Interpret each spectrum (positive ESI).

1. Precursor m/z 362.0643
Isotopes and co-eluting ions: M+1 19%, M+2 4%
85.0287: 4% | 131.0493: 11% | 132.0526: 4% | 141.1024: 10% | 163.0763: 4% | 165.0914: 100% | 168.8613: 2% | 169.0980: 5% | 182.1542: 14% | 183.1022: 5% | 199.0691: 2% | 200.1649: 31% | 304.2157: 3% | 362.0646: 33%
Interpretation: Low-mass fragments fit 165.0914 C10H13O2+, 141.1024 C7H13N2O+. No confident formula. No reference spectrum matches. Retention time: 239 s. Energy setting: 30.

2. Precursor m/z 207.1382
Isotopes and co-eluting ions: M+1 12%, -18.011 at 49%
85.0285: 66% C4H5O2+ | 91.0544: 12% C7H7+ | 95.0857: 12% C7H11+ | 105.0701: 8% C8H9+ | 107.0856: 7% C8H11+ | 109.0649: 16% C7H9O+ (loss of C6H10O) | 109.1012: 14% C8H13+ (loss of C5H6O2) | 119.0493: 35% C8H7O+ (loss of C5H12O) | 119.0857: 9% C9H11+ (loss of C4H8O2) | 121.1013: 16% C9H13+ (loss of C4H6O2) | 123.0806: 15% C8H11O+ (loss of C5H8O) | 123.1170: 66% C9H15+ (loss of C4H4O2) | 125.0599: 11% C7H9O2+ (loss of C6H10) | 131.0856: 8% C10H11+ (loss of C3H8O2) | 145.1012: 5% C11H13+ (loss of C2H6O2) | 147.0442: 37% | 147.0807: 10% C10H11O+ (loss of C3H8O) | 147.1170: 23% C11H15+ (loss of C2H4O2) | 149.0962: 24% C10H13O+ (loss of C3H6O) | 151.0755: 37% C9H11O2+ (loss of C4H8) | 161.1325: 8% C12H17+ (loss of CH2O2) | 163.1119: 7% C11H15O+ (loss of C2H4O) | 165.1278: 8% C11H17O+ (loss of C2H2O) | 171.1171: 7% C13H15+ (loss of 2 H2O) | 175.0392: 75% | 189.1275: 28% C13H17O+ (loss of H2O) | 192.0415: 6% | 207.1382: 100% C13H19O2+ precursor
Interpretation: The ion is C13H19O2+. Retention time: 234 s. Energy setting: 30.

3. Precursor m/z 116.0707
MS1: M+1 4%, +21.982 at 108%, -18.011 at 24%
70.0653: 100% C4H8N+ (loss of CH2O2) | 74.0965: 4% | 116.0708: 26% C5H10NO2+ precursor
Interpretation: [M+H]+ of C5H9NO2; probably Proline, O=C(O)C1CCCN1 or a near isomer. Class: Carboxylic acids and derivatives. Retention time: 236 s. Energy setting: 30.
Chance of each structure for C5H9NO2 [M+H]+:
  Proline, O=C(O)C1CCCN1 39%
  2-(prop-1-enylamino)acetic acid, CC=CNCC(=O)O 3%
  none of these 58%

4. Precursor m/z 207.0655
81.0701: 7% | 85.0285: 94% C4H5O2+ | 91.0544: 17% C7H7+ | 95.0856: 18% | 105.0701: 12% C8H9+ | 107.0857: 11% C8H11+ (loss of C3O4) | 109.0649: 25% C7H9O+ (loss of C4H2O3) | 109.1013: 18% | 119.0493: 50% C8H7O+ (loss of C3H4O3) | 119.0858: 15% C9H11+ (loss of C2O4) | 121.1014: 22% | 123.0806: 21% C8H11O+ (loss of C3O3) | 123.1169: 86% | 125.0598: 13% C7H9O2+ (loss of C4H2O2) | 131.0857: 13% | 147.0442: 49% C9H7O2+ (loss of C2H4O2) | 147.0805: 16% | 147.1169: 29% | 149.0963: 34% | 151.0755: 54% C9H11O2+ (loss of C2O2) | 161.1325: 11% | 163.1117: 11% | 165.1274: 10% | 171.1171: 10% | 175.0392: 100% C10H7O3+ (loss of CH4O) | 189.1276: 38% | 192.0415: 8% | 207.0653: 51% C11H11O4+ precursor
Interpretation: [M+H-H2O]+ of C11H12O5; probably Sinapic acid, COc1cc(C=CC(=O)O)cc(OC)c1O or a near isomer. The spectrum may be mixed. Retention time: 234 s. Energy setting: 30.
Chance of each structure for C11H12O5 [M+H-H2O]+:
  Sinapic acid, COc1cc(C=CC(=O)O)cc(OC)c1O 44%
  3-hydroxy-1-(4-hydroxy-3,5-dimethoxyphenyl)prop-2-en-1-one, COc1cc(C(=O)C=CO)cc(OC)c1O 4%
  none of these 52%

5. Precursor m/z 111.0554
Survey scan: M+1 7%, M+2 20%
55.0546: 1% | 68.0497: 2% C4H6N+ (loss of HNCO) | 82.0526: 26% | 83.0605: 39% C4H7N2+ (loss of CO) | 111.0554: 100% C5H7N2O+ precursor
Interpretation: [M+H]+ of C5H6N2O; best candidate, uncertain: Imidazole-4-acetaldehyde, O=CCc1c[nH]cn1. Class: Azoles. Retention time: 234 s. Energy setting: 30.
Chance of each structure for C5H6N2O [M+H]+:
  Imidazole-4-acetaldehyde, O=CCc1c[nH]cn1 67%
  none of these 33%

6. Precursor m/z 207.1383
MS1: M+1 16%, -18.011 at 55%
81.0698: 6% C6H9+ | 85.0284: 13% C4H5O2+ | 91.0543: 16% C7H7+ | 95.0857: 18% C7H11+ | 105.0700: 11% C8H9+ | 107.0857: 7% C8H11+ | 109.0649: 23% C7H9O+ (loss of C6H10O) | 119.0493: 44% C8H7O+ (loss of C5H12O) | 119.0855: 8% C9H11+ (loss of C4H8O2) | 121.1014: 10% C9H13+ (loss of C4H6O2) | 123.0806: 24% C8H11O+ (loss of C5H8O) | 123.1169: 14% C9H15+ (loss of C4H4O2) | 131.0857: 6% C10H11+ (loss of C3H8O2) | 133.1015: 9% C10H13+ (loss of C3H6O2) | 147.0442: 45% | 147.0801: 9% C10H11O+ (loss of C3H8O) | 147.1170: 17% C11H15+ (loss of C2H4O2) | 149.0963: 26% C10H13O+ (loss of C3H6O) | 151.0755: 34% C9H11O2+ (loss of C4H8) | 161.0961: 14% C11H13O+ (loss of C2H6O) | 161.1322: 14% C12H17+ (loss of CH2O2) | 163.1118: 8% C11H15O+ (loss of C2H4O) | 165.1276: 7% C11H17O+ (loss of C2H2O) | 171.1167: 11% C13H15+ (loss of 2 H2O) | 175.0392: 100% | 189.1278: 31% C13H17O+ (loss of H2O) | 192.0421: 11% | 207.1382: 66% C13H19O2+ precursor
Interpretation: The ion is C13H19O2+. Retention time: 241 s. Energy setting: 30.
Chance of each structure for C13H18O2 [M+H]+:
  3,5,5-trimethyl-4-[(E)-3-oxobut-1-enyl]cyclohex-2-en-1-one, CC(=O)C=CC1C(C)=CC(=O)CC1(C)C 8%
  4-Oxo-b-ionone, CC(=O)C=CC1=C(C)C(=O)CCC1(C)C 3%
  none of these 89%

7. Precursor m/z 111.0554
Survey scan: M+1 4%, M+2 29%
55.0546: 3% C4H7+ (loss of CN2O) | 68.0496: 3% C4H6N+ (loss of HNCO) | 82.0526: 30% | 83.0605: 41% C4H7N2+ (loss of CO) | 111.0554: 100% C5H7N2O+ precursor
Interpretation: [M+H]+ of C5H6N2O, probably Imidazole-4-acetaldehyde, O=CCc1c[nH]cn1. Class: Azoles. Retention time: 238 s. Energy setting: 30.
Chance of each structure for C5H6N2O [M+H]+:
  Imidazole-4-acetaldehyde, O=CCc1c[nH]cn1 74%
  none of these 26%

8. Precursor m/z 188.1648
55.0546: 3% | 57.0702: 5% C4H9+ | 58.0652: 2% | 67.0544: 4% C5H7+ | 76.0393: 2% | 79.0544: 6% C6H7+ | 83.0856: 8% C6H11+ | 86.0965: 12% C5H12N+ | 93.0700: 3% | 97.1013: 17% C7H13+ (loss of C3H9NO2) | 100.1121: 9% C6H14N+ (loss of C4H8O2) | 107.0856: 21% C8H11+ (loss of C2H11NO2) | 124.1123: 15% C8H14N+ (loss of C2H8O2) | 125.0962: 24% C8H13O+ (loss of C2H9NO) | 132.1020: 11% C6H14NO2+ (loss of C4H8) | 135.0805: 17% | 142.1229: 17% C8H16NO+ (loss of C2H6O) | 142.1592: 22% C9H20N+ (loss of CH2O2) | 152.1072: 5% | 153.0912: 15% | 170.0823: 3% | 170.1177: 89% | 171.1018: 2% | 188.1647: 100% C10H22NO2+ precursor
Interpretation: Ion C10H22NO2+, likely [M+H]+ of C10H21NO2; structure open. The spectrum may be mixed. Retention time: 240 s. Energy setting: 30.

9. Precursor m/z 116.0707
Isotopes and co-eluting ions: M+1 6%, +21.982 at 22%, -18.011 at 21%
70.0653: 100% C4H8N+ (loss of CH2O2) | 116.0707: 34% C5H10NO2+ precursor
Interpretation: Ion C5H10NO2+, likely [M+H]+ of C5H9NO2; structure open. Class: Carboxylic acids and derivatives. Retention time: 245 s. Energy setting: 30.
Chance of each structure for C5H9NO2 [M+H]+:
  Proline, O=C(O)C1CCCN1 36%
  none of these 64%

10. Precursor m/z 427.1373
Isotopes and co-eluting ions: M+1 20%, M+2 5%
80.0388: 1% | 159.8261: 1% | 265.0841: 19% C15H14NaO3+ | 304.2108: 1% | 324.3263: 1% | 332.2420: 1% | 427.1385: 100% C21H24NaO8+ precursor
Interpretation: The ion is C21H24NaO8+. A better scan would help confirm this. Retention time: 244 s. Energy setting: 30.

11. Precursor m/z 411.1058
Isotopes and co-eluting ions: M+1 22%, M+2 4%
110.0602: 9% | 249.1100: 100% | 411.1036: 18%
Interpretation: Tentative composition C20H20NaO8+. A better scan would help confirm this. Retention time: 243 s. Energy setting: 30.

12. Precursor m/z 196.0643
81.0699: 13% C6H9+ | 84.0446: 12% C4H6NO+ | 95.0857: 15% | 196.0644: 100% C6H14NO4S+ precursor
Interpretation: Tentative composition C6H14NO4S+. A better scan would help confirm this. The spectrum may be mixed. Retention time: 241 s. Energy setting: 30.

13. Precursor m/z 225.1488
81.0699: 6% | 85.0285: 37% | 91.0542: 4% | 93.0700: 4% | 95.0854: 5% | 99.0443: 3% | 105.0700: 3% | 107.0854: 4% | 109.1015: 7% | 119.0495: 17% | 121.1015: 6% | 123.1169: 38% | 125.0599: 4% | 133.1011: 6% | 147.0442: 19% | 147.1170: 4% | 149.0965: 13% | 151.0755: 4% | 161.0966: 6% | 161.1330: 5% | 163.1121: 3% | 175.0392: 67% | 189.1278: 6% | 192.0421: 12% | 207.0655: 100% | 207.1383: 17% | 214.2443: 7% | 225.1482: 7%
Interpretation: Ion C13H21O3+, likely [M+H]+ of C13H20O3; structure open. Much of the strong signal is not assigned to this ion. The spectrum may be mixed. Retention time: 239 s. Energy setting: 30.

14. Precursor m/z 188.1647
55.0547: 2% | 57.0702: 3% C4H9+ | 58.0655: 1% | 67.0543: 2% | 69.0337: 1% | 76.0393: 2% | 79.0544: 3% C6H7+ | 81.0701: 1% | 83.0854: 4% C6H11+ | 86.0965: 13% C5H12N+ | 93.0698: 1% | 97.1012: 9% C7H13+ (loss of C3H9NO2) | 100.1122: 10% C6H14N+ (loss of C4H8O2) | 107.0856: 10% C8H11+ (loss of C2H11NO2) | 109.1010: 1% | 124.1122: 8% C8H14N+ (loss of C2H8O2) | 125.0962: 14% C8H13O+ (loss of C2H9NO) | 132.1020: 10% C6H14NO2+ (loss of C4H8) | 135.0805: 9% | 142.1229: 10% C8H16NO+ (loss of C2H6O) | 142.1591: 23% C9H20N+ (loss of CH2O2) | 152.1070: 3% | 153.0912: 9% | 170.0823: 1% | 170.1177: 49% | 171.1017: 1% | 188.1646: 100% C10H22NO2+ precursor
Interpretation: Ion C10H22NO2+, likely [M+H]+ of C10H21NO2; structure open. Class: Carboxylic acids and derivatives. The spectrum may be mixed. Retention time: 244 s. Energy setting: 30.

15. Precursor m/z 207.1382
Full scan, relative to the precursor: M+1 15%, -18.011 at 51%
85.0285: 43% C4H5O2+ | 91.0543: 15% C7H7+ | 95.0857: 18% C7H11+ | 105.0699: 10% C8H9+ | 107.0856: 9% C8H11+ | 109.0649: 25% C7H9O+ (loss of C6H10O) | 109.1011: 9% C8H13+ (loss of C5H6O2) | 119.0493: 46% C8H7O+ (loss of C5H12O) | 119.0855: 12% C9H11+ (loss of C4H8O2) | 121.1013: 16% C9H13+ (loss of C4H6O2) | 123.0805: 24% C8H11O+ (loss of C5H8O) | 123.1169: 44% C9H15+ (loss of C4H4O2) | 131.0857: 13% C10H11+ (loss of C3H8O2) | 133.1016: 7% C10H13+ (loss of C3H6O2) | 147.0442: 54% | 147.0805: 14% C10H11O+ (loss of C3H8O) | 147.1168: 23% C11H15+ (loss of C2H4O2) | 149.0961: 31% C10H13O+ (loss of C3H6O) | 151.0755: 58% C9H11O2+ (loss of C4H8) | 161.0962: 9% C11H13O+ (loss of C2H6O) | 161.1327: 11% C12H17+ (loss of CH2O2) | 163.1120: 10% C11H15O+ (loss of C2H4O) | 165.1277: 8% C11H17O+ (loss of C2H2O) | 171.1169: 11% C13H15+ (loss of 2 H2O) | 175.0391: 100% | 189.1276: 36% C13H17O+ (loss of H2O) | 192.0417: 10% | 207.1382: 99% C13H19O2+ precursor
Interpretation: The ion is C13H19O2+. Retention time: 237 s. Energy setting: 30.
Chance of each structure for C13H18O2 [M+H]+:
  3,5,5-trimethyl-4-[(E)-3-oxobut-1-enyl]cyclohex-2-en-1-one, CC(=O)C=CC1C(C)=CC(=O)CC1(C)C 8%
  4-Oxo-b-ionone, CC(=O)C=CC1=C(C)C(=O)CCC1(C)C 3%
  none of these 89%

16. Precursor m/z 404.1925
69.0335: 4% C4H5O+ | 85.0286: 17% C4H5O2+ | 97.0285: 4% | 99.0441: 8% C5H7O2+ | 109.0650: 11% C7H9O+ | 111.0801: 3% | 112.0761: 4% | 123.0807: 5% C8H11O+ | 123.1170: 13% C9H15+ | 127.0388: 3% | 131.0857: 15% C10H11+ | 133.1014: 9% C10H13+ | 145.0497: 4% | 147.0806: 16% C10H11O+ | 147.1170: 4% C11H15+ | 149.0960: 4% C10H13O+ | 151.0756: 100% C9H11O2+ | 161.0962: 18% C11H13O+ | 163.1118: 14% C11H15O+ | 171.1169: 8% C13H15+ | 179.1069: 11% C11H15O2+ | 189.0944: 6% | 189.1275: 57% C13H17O+ | 207.0657: 11% C11H11O4+ | 207.1055: 9% | 207.1382: 94% C13H19O2+ | 225.1124: 15% C12H17O4+ | 369.1912: 21%
Interpretation: Ion C18H30NO9+, likely [M+NH4]+ of C18H26O9; structure open. The spectrum may be mixed. Retention time: 240 s. Energy setting: 30.

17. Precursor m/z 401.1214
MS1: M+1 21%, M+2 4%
60.9576: 1% | 102.0723: 1% | 114.0371: 1% | 178.0363: 2% | 239.0681: 10% C13H12NaO3+ | 395.1063: 1% | 401.1205: 100% C19H22NaO8+ precursor
Interpretation: Tentative composition C19H22NaO8+. A better scan would help confirm this. Retention time: 243 s. Energy setting: 30.

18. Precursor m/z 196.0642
81.0699: 12% C6H9+ | 84.0446: 13% C4H6NO+ | 95.0856: 10% | 196.0643: 100% C6H14NO4S+ precursor
Interpretation: [M+H]+ of C6H13NO4S, probably MES, O=S(=O)(O)CCN1CCOCC1. A better scan would help confirm this. The spectrum may be mixed. Retention time: 236 s. Energy setting: 30.
Chance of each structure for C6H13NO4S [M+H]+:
  MES, O=S(=O)(O)CCN1CCOCC1 88%
  none of these 12%

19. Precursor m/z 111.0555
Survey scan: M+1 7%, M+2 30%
55.0546: 2% C4H7+ (loss of CN2O) | 56.0499: 1% | 68.0498: 3% C4H6N+ (loss of HNCO) | 70.0654: 1% | 82.0527: 25% | 83.0605: 39% C4H7N2+ (loss of CO) | 84.0447: 1% | 111.0554: 100% C5H7N2O+ precursor
Interpretation: [M+H]+ of C5H6N2O; best candidate, uncertain: Imidazole-4-acetaldehyde, O=CCc1c[nH]cn1. Class: Azoles. Retention time: 241 s. Energy setting: 30.
Chance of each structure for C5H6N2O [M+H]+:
  Imidazole-4-acetaldehyde, O=CCc1c[nH]cn1 67%
  none of these 33%

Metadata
Source: Arabidopsis thaliana
Mass spectrometer: Thermo Q Exactive HF hybrid Orbitrap
Material: plant tissue
Method: HILIC amide, positive mode
Project: Arabidopsis Nit1 knockout metabolomics
